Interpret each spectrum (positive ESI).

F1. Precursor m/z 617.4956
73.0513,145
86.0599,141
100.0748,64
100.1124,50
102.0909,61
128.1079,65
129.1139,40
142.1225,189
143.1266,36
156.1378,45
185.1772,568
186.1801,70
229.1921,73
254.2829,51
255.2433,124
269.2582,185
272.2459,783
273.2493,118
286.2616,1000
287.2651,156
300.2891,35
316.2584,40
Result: Low-mass fragments fit 142.1225 C8H16NO+, 102.0909 C5H12NO+, 100.1124 C6H14N+, 86.0599 C4H8NO+. No confident formula. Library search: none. Elutes at 715 s.

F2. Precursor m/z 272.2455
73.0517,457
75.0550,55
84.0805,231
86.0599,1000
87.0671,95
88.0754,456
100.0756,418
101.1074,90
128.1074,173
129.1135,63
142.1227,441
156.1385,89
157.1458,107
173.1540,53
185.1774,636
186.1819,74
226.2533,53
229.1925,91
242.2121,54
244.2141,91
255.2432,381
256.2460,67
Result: Low-mass fragments fit 101.1074 C5H13N2+, 75.0550 C2H7N2O+. No confident formula. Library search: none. Elutes at 721 s.

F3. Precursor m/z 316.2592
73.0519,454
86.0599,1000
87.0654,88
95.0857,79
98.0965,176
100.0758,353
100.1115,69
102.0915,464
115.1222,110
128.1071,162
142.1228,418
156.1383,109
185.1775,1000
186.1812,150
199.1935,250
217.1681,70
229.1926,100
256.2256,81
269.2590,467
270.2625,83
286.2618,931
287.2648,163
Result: Ion C16H34N3O3+, likely [M+H]+ of C16H33N3O3; structure open. Estimated probability 0.86. Elutes at 717 s.
Fragment ions: m/z 86.0599 C4H8NO+ | m/z 95.0857 C7H11+ | m/z 98.0965 C6H12N+ | m/z 100.0758 C5H10NO+ | m/z 100.1115 C6H14N+ | m/z 102.0915 C5H12NO+ | m/z 115.1222 C6H15N2+ | m/z 128.1071 C7H14NO+ | m/z 142.1228 C8H16NO+ | m/z 156.1383 C9H18NO+

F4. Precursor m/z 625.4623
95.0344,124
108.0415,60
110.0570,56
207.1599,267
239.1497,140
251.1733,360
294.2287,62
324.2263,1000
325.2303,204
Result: Tentative composition C30H62N6NaO6+. Estimated probability 0.80. Elutes at 733 s.
Fragment ions: m/z 108.0415 C4H7NNaO+ | m/z 110.0570 C4H9NNaO+ | m/z 251.1733 C12H24N2NaO2+ | m/z 294.2287 C15H28N5O+ | m/z 324.2263 C15H31N3NaO3+

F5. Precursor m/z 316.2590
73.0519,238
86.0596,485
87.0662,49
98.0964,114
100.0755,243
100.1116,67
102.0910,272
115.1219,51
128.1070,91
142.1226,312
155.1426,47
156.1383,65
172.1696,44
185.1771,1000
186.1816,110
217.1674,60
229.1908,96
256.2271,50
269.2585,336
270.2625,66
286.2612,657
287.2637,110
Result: Ion C16H34N3O3+, likely [M+H]+ of C16H33N3O3; structure open. Estimated probability 0.86. Elutes at 714 s.
Fragment ions: m/z 86.0596 C4H8NO+ | m/z 98.0964 C6H12N+ | m/z 100.0755 C5H10NO+ | m/z 100.1116 C6H14N+ | m/z 102.0910 C5H12NO+ | m/z 115.1219 C6H15N2+ | m/z 128.1070 C7H14NO+ | m/z 142.1226 C8H16NO+ | m/z 155.1426 C10H19O+ | m/z 156.1383 C9H18NO+ | m/z 172.1696 C10H22NO+ | m/z 229.1908 C12H25N2O2+ loss of C4H9NO | m/z 256.2271 C15H30NO2+ loss of CH4N2O

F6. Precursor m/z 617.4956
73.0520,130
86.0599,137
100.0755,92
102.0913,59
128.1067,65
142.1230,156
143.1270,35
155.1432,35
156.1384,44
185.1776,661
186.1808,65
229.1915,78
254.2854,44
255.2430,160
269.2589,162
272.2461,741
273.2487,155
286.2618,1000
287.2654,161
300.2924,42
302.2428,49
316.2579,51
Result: Low-mass fragments fit 142.1230 C8H16NO+, 128.1067 C7H14NO+, 102.0913 C5H12NO+, 100.0755 C5H10NO+, 86.0599 C4H8NO+. No confident formula. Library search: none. Elutes at 712 s.

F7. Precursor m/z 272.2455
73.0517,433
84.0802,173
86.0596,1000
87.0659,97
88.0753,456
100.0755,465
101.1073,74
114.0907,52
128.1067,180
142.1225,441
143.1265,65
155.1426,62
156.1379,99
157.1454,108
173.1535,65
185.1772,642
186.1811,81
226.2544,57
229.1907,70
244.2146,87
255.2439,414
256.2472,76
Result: Low-mass fragments fit 101.1073 C5H13N2+. No confident formula. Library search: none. Elutes at 720 s.

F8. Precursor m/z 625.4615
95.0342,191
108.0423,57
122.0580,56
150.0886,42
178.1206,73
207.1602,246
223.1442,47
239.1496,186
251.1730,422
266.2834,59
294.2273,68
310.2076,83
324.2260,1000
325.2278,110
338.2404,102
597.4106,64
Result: Tentative composition C30H62N6NaO6+. Estimated probability 0.80. Elutes at 722 s.
Fragment ions: m/z 108.0423 C4H7NNaO+ | m/z 122.0580 C5H9NNaO+ | m/z 150.0886 C7H13NNaO+ | m/z 178.1206 C9H17NNaO+ | m/z 207.1602 C11H19N4+ | m/z 223.1442 C12H19N2O2+ | m/z 251.1730 C12H24N2NaO2+ | m/z 266.2834 C18H36N+ | m/z 310.2076 C11H28N5O5+ | m/z 324.2260 C15H31N3NaO3+

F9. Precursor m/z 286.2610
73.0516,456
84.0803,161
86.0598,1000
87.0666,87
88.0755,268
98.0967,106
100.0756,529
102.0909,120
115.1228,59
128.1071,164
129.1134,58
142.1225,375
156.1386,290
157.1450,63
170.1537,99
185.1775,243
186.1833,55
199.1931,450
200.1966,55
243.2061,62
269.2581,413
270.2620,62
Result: Low-mass fragments fit 115.1228 C6H15N2+, 86.0598 C4H8NO+, 84.0803 C5H10N+. Possible markers: 84.0803 (lysine or pipecolate immonium). No confident formula. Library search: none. Elutes at 724 s.

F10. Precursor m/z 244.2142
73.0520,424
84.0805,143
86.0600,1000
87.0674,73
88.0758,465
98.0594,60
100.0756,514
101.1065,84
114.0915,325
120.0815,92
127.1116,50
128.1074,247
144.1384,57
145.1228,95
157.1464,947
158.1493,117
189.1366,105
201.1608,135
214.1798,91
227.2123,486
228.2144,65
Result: No confident formula. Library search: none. Elutes at 723 s.

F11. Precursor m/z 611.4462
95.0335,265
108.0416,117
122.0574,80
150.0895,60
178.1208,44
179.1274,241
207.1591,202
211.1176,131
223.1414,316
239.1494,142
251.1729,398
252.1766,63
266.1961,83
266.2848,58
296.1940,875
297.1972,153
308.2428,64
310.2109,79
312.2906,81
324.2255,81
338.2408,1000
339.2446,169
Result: Candidate ion formulas, none certain: C30H63N2O10+ 0.15. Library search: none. Elutes at 715 s.

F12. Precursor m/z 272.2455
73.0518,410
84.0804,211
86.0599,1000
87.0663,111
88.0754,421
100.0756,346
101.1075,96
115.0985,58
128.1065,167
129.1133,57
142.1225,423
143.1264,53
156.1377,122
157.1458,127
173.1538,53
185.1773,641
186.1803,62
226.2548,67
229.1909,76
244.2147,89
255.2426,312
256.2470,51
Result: Low-mass fragments fit 129.1133 C5H13N4+, 101.1075 C5H13N2+. No confident formula. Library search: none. Elutes at 734 s.

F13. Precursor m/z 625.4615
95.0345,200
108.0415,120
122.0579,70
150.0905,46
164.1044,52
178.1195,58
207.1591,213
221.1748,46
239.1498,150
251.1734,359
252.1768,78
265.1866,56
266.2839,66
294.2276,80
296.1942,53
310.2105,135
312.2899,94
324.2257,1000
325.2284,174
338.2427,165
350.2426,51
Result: Tentative composition C30H62N6NaO6+. Estimated probability 0.80. Elutes at 721 s.
Fragment ions: m/z 108.0415 C4H7NNaO+ | m/z 122.0579 C5H9NNaO+ | m/z 150.0905 C9H12NO+ | m/z 164.1044 C8H15NNaO+ | m/z 178.1195 C9H17NNaO+ | m/z 207.1591 C10H23O4+ | m/z 221.1748 C11H25O4+ | m/z 239.1498 C11H19N4O2+ | m/z 251.1734 C12H24N2NaO2+ | m/z 265.1866 C10H25N4O4+ | m/z 266.2839 C18H36N+ | m/z 296.1942 C13H27N3NaO3+ | m/z 310.2105 C14H29N3NaO3+ | m/z 312.2899 C19H38NO2+ | m/z 324.2257 C15H31N3NaO3+

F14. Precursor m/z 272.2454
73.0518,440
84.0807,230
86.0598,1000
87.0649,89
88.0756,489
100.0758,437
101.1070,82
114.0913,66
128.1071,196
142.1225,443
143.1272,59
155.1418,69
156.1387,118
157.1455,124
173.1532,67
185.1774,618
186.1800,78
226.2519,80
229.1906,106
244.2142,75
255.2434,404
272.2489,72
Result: Low-mass fragments fit 101.1070 C5H13N2+. No confident formula. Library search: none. Elutes at 718 s.

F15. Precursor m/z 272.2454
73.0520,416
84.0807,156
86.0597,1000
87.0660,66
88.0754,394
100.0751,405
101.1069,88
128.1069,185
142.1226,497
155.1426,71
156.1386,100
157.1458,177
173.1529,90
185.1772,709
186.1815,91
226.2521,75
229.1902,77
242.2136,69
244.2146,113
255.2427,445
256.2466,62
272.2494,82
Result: Precursor loses C2H4 to 244.2146. Low-mass fragments fit 101.1069 C5H13N2+. No confident formula. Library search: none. Elutes at 735 s.

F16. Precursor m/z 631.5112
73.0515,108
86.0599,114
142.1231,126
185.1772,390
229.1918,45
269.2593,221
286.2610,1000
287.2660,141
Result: Low-mass fragments fit 142.1231 C8H16NO+, 86.0599 C4H8NO+. No confident formula. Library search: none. Elutes at 717 s.

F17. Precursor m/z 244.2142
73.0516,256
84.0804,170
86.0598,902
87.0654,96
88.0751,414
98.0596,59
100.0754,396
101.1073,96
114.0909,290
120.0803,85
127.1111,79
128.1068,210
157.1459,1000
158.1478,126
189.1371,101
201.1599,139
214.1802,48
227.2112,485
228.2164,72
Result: Low-mass fragments fit 101.1073 C5H13N2+. No confident formula. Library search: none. Elutes at 735 s.

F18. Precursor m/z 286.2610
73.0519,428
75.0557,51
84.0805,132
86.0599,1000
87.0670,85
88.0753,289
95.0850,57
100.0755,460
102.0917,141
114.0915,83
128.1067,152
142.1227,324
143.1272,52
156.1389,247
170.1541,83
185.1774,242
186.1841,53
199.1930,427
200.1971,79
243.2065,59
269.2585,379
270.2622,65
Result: Low-mass fragments fit 86.0599 C4H8NO+, 84.0805 C5H10N+, 75.0557 C2H7N2O+. No confident formula. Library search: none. Elutes at 723 s.

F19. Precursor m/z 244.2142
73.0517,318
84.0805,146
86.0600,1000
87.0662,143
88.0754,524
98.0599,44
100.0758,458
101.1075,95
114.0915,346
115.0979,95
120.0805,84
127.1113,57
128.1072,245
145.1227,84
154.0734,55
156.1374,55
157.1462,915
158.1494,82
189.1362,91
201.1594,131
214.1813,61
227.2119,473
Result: Low-mass fragments fit 115.0979 C4H11N4+, 101.1075 C5H13N2+. No confident formula. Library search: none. Elutes at 721 s.

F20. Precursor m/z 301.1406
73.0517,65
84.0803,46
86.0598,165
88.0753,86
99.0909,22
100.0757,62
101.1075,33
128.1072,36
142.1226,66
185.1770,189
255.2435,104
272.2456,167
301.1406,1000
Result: Low-mass fragments fit 142.1226 C8H16NO+, 128.1072 C7H14NO+, 101.1075 C5H13N2+, 100.0757 C5H10NO+, 88.0753 C4H10NO+, 86.0598 C4H8NO+, 84.0803 C5H10N+. Possible markers: 84.0803 (lysine or pipecolate immonium). No confident formula. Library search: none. Elutes at 743 s.

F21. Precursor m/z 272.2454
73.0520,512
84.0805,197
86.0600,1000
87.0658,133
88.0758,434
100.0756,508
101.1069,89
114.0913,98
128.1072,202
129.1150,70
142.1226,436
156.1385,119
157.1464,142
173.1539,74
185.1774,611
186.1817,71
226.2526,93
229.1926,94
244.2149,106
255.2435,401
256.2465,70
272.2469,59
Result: Precursor loses C2H4 to 244.2149. Low-mass fragments fit 101.1069 C5H13N2+. No confident formula. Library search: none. Elutes at 732 s.

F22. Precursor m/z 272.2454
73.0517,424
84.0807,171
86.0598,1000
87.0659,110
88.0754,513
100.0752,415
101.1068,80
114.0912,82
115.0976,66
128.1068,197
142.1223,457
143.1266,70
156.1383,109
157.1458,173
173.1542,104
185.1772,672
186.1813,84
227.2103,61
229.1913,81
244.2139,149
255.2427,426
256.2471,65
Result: Precursor loses C2H4 to 244.2139. Low-mass fragments fit 115.0976 C4H11N4+, 101.1068 C5H13N2+. No confident formula. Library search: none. Elutes at 748 s.

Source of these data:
Organism: Burkholderia
Acquired on: impact
This injection: medium: LB; extract: ethyl acetate; strain: Burkholderia cenocepacia K56-2
Project: Burkholderia trimethoprim LB
